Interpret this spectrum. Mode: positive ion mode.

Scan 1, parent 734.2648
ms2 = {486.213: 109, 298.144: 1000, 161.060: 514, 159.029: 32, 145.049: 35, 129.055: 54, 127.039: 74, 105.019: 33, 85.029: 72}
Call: Low-mass fragments fit 127.039 C6H7O3+, 85.029 C4H5O2+. Ranked ion formulas (unconfirmed): C35H44NO16+, score 0.74. The first would be C35H40O16 as [M+NH4]+. It comes off at 6.1 min.

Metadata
Sample origin: Teucrium scorodonia
Acquired on: Orbitrap Fusion
Material: stem
Setting: botanical garden, adult live plants
Dataset: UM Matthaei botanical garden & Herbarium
Tags: Plant peptides
